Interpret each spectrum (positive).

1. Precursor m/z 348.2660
**Vs (over 60%)** 280.263
**S (25 to 60%)** 81.070 [C6H9+],83.086 [C6H11+],95.086 [C7H11+],109.101 [C8H13+],245.226,263.236,312.290 [C19H38NO2+ (loss of HCl)]
**M (5 to 25%)** 55.055 [C4H7+],57.071 [C4H9+],67.055 [C5H7+],69.071 [C5H9+],71.086 [C5H11+],93.070 [C7H9+],97.102 [C7H13+],100.076 [C5H10NO+],107.086 [C8H11+],114.091 [C6H12NO+],119.086 [C9H11+],121.101 [C9H13+],123.116 [C9H15+],133.101 [C10H13+],135.117 [C10H15+],147.116 [C11H15+],161.132,179.179 [C13H23+],281.267,316.239
Best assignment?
Ion formula probably C19H39ClNO2+. Another ion of the same compound would help confirm this. Estimated probability 0.51. tR 260 s.

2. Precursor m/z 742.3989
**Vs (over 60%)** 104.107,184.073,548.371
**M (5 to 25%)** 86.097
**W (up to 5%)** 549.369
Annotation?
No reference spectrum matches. No confident formula. Low-mass fragments fit 104.107 C5H14NO+, 86.097 C5H12N+. Often a marker: 104.107 (choline); isomers are possible. tR 260 s.

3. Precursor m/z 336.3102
**Vs (over 60%)** 89.060,151.096 [C6H15O4+],319.284
**S (25 to 60%)** 57.071 [C4H9+],71.086 [C5H11+],133.086
**M (5 to 25%)** 69.070 [C5H9+],85.102 [C6H13+],95.086 [C7H11+]
**W (up to 5%)** 92.023
Identity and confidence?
Likely Triethylene Glycol Monododecyl Ether, CCCCCCCCCCCCOCCOCCOCCO or a close isomer (C18H38O4, [M+NH4]+). Class: Organooxygen compounds. Estimated probability 0.78. tR 261 s.
Structure candidates for C18H38O4 [M+NH4]+, most likely first: Triethylene Glycol Monododecyl Ether, CCCCCCCCCCCCOCCOCCOCCO 0.78; 2-[2-[2-(10-methylundecoxy)ethoxy]ethoxy]ethanol, CC(C)CCCCCCCCCOCCOCCOCCO 0.03; other 0.19

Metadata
Mass spectrometer: Q-Exactive MS
Study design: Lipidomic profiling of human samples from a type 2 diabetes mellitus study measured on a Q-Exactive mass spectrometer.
Run type: pooled QC
Project: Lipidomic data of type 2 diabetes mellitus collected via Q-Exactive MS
Keywords: metabolomics
Repository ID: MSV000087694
